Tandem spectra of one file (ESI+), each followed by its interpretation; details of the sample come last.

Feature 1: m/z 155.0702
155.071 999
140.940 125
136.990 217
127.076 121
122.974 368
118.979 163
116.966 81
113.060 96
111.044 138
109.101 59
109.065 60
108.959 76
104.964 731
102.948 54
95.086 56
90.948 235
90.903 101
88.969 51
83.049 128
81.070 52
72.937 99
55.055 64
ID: Tentative composition C8H11O3+. May be an in-source fragment. Eluted at 0.6 min.

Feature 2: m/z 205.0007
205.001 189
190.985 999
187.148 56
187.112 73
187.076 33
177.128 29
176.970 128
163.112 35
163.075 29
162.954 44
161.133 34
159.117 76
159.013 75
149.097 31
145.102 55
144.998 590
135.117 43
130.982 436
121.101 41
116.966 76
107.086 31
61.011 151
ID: Mass differences fit C2H4 to 176.970. Formula: undetermined. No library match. Eluted at 1.5 min.

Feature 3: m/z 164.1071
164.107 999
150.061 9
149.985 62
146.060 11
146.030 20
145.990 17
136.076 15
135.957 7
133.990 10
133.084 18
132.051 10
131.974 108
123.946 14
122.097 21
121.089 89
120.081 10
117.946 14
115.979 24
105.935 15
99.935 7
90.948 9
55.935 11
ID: Tentative composition C10H14NO+. Eluted at 2.3 min.

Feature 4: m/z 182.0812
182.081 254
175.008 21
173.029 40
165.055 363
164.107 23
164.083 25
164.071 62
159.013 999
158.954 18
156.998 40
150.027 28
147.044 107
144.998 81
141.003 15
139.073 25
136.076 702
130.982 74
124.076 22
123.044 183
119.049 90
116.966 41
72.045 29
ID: Likely Tyrosine, NC(Cc1ccc(O)cc1)C(=O)O (C9H11NO3, [M+H]+). Eluted at 2.4 min.
Annotated peaks: 182.081: C9H12NO3+ precursor | 165.055: C9H9O3+ (NH3 lost) | 164.071: C9H10NO2+ (H2O lost) | 147.044: C9H7O2+ (H2O + NH3 lost) | 136.076: C8H10NO+ tyrosine immonium | 123.044: C7H7O2+ (C2H5NO lost) | 119.049: C8H7O+ (CH5NO2 lost)
Ranked candidates for C9H11NO3 [M+H]+: Tyrosine, NC(Cc1ccc(O)cc1)C(=O)O, p=0.86 | not listed, p=0.14

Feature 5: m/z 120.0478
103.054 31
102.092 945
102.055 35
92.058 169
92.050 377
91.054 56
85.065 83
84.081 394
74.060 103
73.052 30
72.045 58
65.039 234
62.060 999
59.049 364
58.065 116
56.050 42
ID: Low-mass fragments fit 74.060 C3H8NO+, 72.045 C3H6NO+, 62.060 C2H8NO+, 59.049 C3H7O+, 58.065 C3H8N+. Formula: undetermined. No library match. Eluted at 2.5 min.

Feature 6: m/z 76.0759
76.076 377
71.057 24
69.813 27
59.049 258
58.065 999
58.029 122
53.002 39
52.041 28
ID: Ion C3H10NO+, likely [M+H]+ of C3H9NO; structure open. Eluted at 8.4 min.
Annotated peaks: 76.076: C3H10NO+ precursor | 59.049: C3H7O+ (NH3 lost) | 58.065: C3H8N+ (H2O lost)
Ranked candidates for C3H9NO [M+H]+: Alaninol, CC(N)CO, p=0.34 | 3-Amino-1-propanol, NCCCO, p=0.06 | 1-Amino-2-propanol, CC(O)CN, p=0.04 | not listed, p=0.56

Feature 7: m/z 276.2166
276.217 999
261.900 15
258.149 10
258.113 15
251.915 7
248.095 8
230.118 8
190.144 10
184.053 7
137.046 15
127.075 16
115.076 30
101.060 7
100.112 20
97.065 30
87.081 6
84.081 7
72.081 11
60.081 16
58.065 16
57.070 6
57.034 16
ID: Tentative composition C14H30NO4+. Eluted at 9.4 min.
Annotated peaks: 276.217: C14H30NO4+ precursor | 190.144: C9H20NO3+ (C5H10O lost) | 127.075: C7H11O2+ | 115.076: C6H11O2+ | 101.060: C5H9O2+ | 100.112: C6H14N+ | 97.065: C6H9O+ | 87.081: C5H11O+ | 84.081: C5H10N+ | 72.081: C4H10N+ | 60.081: C3H10N+ | 58.065: C3H8N+ | 57.070: C4H9+ | 57.034: C3H5O+
Ranked candidates for C14H26O4 [M+NH4]+: 6-octanoyloxyhexanoic acid, CCCCCCCC(=O)OCCCCCC(=O)O, p=0.11 | not listed, p=0.89

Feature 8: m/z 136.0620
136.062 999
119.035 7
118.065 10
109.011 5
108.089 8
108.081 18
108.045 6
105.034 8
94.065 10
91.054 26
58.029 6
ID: Composition C5H6N5+; not identified further. A better scan would help confirm this. Eluted at 10.8 min.

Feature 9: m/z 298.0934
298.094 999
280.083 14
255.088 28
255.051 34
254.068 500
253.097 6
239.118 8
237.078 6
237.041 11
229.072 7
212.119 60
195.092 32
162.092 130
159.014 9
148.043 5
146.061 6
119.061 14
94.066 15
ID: Ion C14H12N5O3+, likely [M+H]+ of C14H11N5O3; structure open. Eluted at 11.6 min.
Annotated peaks: 298.094: C14H12N5O3+ precursor | 255.088: C13H11N4O2+ (HNCO lost) | 255.051: C12H7N4O3+ (C2H5N lost) | 254.068: C12H8N5O2+ (C2H4O lost) | 195.092: C13H11N2+

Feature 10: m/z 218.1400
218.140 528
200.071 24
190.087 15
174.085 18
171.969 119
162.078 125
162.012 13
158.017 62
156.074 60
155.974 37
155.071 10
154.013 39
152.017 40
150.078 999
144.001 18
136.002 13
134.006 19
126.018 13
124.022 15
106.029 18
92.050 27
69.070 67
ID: Tentative composition C11H16N5+. The call may need more than this one scan. Eluted at 11.8 min.
Annotated peaks: 218.140: C11H16N5+ precursor | 162.078: C7H8N5+ (C4H8 lost) | 150.078: C6H8N5+ (C5H8 lost) | 69.070: C5H9+
Ranked candidates for C11H15N5 [M+H]+: 9-methyl-N-(3-methylbut-2-enyl)purin-6-amine, CC(C)=CCNc1ncnc2c1ncn2C, p=0.27 | CC(C)=CCNc1ncnc2c1cnn2C, p=0.13 | N-methyl-N-(3-methylbut-2-enyl)-7H-purin-6-amine, CC(C)=CCN(C)c1ncnc2nc[nH]c12, p=0.03 | not listed, p=0.57

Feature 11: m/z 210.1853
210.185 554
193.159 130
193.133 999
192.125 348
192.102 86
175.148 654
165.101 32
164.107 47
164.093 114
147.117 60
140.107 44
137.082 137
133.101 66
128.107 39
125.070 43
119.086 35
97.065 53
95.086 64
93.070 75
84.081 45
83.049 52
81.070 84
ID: Tentative composition C13H24NO+. Eluted at 11.9 min.

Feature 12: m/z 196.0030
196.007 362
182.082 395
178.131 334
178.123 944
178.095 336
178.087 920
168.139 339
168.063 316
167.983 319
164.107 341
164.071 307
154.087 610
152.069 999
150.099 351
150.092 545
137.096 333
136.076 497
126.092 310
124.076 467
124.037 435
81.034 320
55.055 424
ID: Reads as iron adduct ion (FeC4H12O5+). A better scan would help confirm this. Eluted at 12.5 min.

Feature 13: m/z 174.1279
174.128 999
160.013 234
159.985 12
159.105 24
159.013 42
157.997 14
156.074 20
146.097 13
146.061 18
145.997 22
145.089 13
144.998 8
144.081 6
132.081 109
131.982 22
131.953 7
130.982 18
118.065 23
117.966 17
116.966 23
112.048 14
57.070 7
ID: Composition C12H16N+; not identified further. A better scan would help confirm this. Eluted at 12.5 min.

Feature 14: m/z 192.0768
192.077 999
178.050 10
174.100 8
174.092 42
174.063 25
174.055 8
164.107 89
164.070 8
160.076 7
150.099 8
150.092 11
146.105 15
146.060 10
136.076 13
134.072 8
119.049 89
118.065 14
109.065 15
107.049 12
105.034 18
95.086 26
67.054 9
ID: Ion C9H10N3O2+, likely [M+H]+ of C9H9N3O2; structure open. Eluted at 13.0 min.

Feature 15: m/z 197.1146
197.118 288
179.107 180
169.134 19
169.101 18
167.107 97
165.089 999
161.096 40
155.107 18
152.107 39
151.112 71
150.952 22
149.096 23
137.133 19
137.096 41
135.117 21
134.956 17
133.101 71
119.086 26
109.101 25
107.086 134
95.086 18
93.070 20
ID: Tentative composition C9H18NaO3+. Eluted at 13.1 min.
Annotated peaks: 165.089: C8H14NaO2+ (CH4O lost) | 137.096: C9H13O+ (H5NaO2 lost) | 107.086: C8H11+ (CH7NaO3 lost)

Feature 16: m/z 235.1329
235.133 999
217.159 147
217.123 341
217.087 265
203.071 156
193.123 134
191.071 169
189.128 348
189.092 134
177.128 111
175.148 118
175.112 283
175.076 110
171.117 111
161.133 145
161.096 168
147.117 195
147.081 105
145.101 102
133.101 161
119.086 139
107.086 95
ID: Mass differences fit H2O to 217.123, CH2O2 to 189.128, C2H4O2 to 175.112, C2H2O3 to 161.133. Low-mass fragments fit 171.117 C13H15+, 161.133 C12H17+, 147.117 C11H15+, 145.101 C11H13+, 133.101 C10H13+, 119.086 C9H11+, 107.086 C8H11+. Formula: undetermined. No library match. Eluted at 14.4 min.

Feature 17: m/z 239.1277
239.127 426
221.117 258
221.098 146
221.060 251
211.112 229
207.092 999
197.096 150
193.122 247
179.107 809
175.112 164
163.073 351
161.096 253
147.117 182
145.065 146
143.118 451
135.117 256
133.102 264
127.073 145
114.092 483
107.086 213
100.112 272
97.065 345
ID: Composition C13H19O4+; not identified further. Eluted at 15.0 min.

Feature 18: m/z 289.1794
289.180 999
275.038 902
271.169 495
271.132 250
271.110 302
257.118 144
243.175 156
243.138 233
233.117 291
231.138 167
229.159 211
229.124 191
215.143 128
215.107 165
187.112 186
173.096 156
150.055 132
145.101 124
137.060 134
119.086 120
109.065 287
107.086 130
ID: Tentative composition C18H25O3+. Eluted at 15.1 min.
Annotated peaks: 289.180: C18H25O3+ precursor | 271.169: C18H23O2+ (H2O lost) | 243.175: C17H23O+ (CH2O2 lost) | 243.138: C16H19O2+ (C2H6O lost) | 233.117: C14H17O3+ (C4H8 lost) | 231.138: C15H19O2+ (C3H6O lost) | 229.159: C16H21O+ (C2H4O2 lost) | 215.143: C15H19O+ (C3H6O2 lost) | 215.107: C14H15O2+ (C4H10O lost) | 187.112: C13H15O+ | 173.096: C12H13O+ | 145.101: C11H13+ | 137.060: C8H9O2+ | 119.086: C9H11+ | 109.065: C7H9O+ | 107.086: C8H11+

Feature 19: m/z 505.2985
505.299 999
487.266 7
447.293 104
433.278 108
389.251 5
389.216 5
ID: Ion C23H46NaO10+, likely [M+Na]+ of C23H46O10; structure open. Another ion of the same compound would help confirm this. Eluted at 16.9 min.
Annotated peaks: 505.299: C23H46NaO10+ precursor | 447.293: C21H44NaO8+ (C2H2O2 lost) | 433.278: C20H42NaO8+ (C3H4O2 lost) | 389.251: C18H38NaO7+ | 389.216: C17H34NaO8+

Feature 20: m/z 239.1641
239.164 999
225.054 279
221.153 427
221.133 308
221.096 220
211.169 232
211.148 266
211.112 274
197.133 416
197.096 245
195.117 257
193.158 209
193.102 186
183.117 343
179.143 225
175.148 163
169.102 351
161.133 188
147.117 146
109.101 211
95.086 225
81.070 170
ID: Tentative composition C14H23O3+. Eluted at 18.0 min.
Annotated peaks: 239.164: C14H23O3+ precursor | 221.153: C14H21O2+ (H2O lost) | 211.169: C13H23O2+ (CO lost) | 193.158: C13H21O+ (CH2O2 lost) | 179.143: C12H19O+ (C2H4O2 lost) | 175.148: C13H19+ (CH2O2 + H2O lost) | 169.102: C13H13+ (CH10O3 lost) | 161.133: C12H17+ (C2H6O3 lost) | 147.117: C11H15+ (C3H8O3 lost) | 109.101: C8H13+ | 95.086: C7H11+ | 81.070: C6H9+

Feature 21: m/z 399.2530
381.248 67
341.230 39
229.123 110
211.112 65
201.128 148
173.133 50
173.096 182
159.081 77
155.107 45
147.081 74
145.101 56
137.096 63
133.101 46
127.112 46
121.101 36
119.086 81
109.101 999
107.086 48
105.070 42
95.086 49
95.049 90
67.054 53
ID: Tentatively Apo-12a(2)-fucoxanthinal, CC(C=O)=CC=CC=C(C)C=CC=C(C)C(=O)CC12OC1(C)CC(O)CC2(C)C or a related isomer (C25H34O4, [M+H]+). Eluted at 18.4 min.
Annotated peaks: 229.123: C15H17O2+ | 211.112: C15H15O+ | 201.128: C14H17O+ | 173.133: C13H17+ | 173.096: C12H13O+ | 159.081: C11H11O+ | 155.107: C9H15O2+ | 147.081: C10H11O+ | 145.101: C11H13+ | 137.096: C9H13O+ | 133.101: C10H13+ | 127.112: C8H15O+ | 119.086: C9H11+ | 109.101: C8H13+ | 107.086: C8H11+ | 105.070: C8H9+ | 95.086: C7H11+ | 95.049: C6H7O+ | 67.054: C5H7+
Ranked candidates for C25H34O4 [M+H]+: Apo-12a(2)-fucoxanthinal, CC(C=O)=CC=CC=C(C)C=CC=C(C)C(=O)CC12OC1(C)CC(O)CC2(C)C, p=0.26 | CC(C=O)=CC=CC=C(C)C=CC=C(C)C(O)=CC(=O)C1(C)CC(O)CC1(C)C, p=0.12 | not listed, p=0.62

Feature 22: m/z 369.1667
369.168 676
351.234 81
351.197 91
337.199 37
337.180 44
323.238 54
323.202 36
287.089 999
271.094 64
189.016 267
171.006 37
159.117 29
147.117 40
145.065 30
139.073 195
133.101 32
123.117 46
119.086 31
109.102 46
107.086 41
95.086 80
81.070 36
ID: Tentative composition C20H26NaO5+. Eluted at 18.9 min.
Annotated peaks: 369.168: C20H26NaO5+ precursor | 287.089: C14H16NaO5+ (C6H10 lost) | 271.094: C14H16NaO4+ (C6H10O lost) | 189.016: C8H6NaO4+ | 147.117: C11H15+ | 139.073: C6H12NaO2+ | 123.117: C9H15+ | 109.102: C8H13+ | 107.086: C8H11+ | 95.086: C7H11+

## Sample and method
Acquired on: Q Exactive HF
Preparation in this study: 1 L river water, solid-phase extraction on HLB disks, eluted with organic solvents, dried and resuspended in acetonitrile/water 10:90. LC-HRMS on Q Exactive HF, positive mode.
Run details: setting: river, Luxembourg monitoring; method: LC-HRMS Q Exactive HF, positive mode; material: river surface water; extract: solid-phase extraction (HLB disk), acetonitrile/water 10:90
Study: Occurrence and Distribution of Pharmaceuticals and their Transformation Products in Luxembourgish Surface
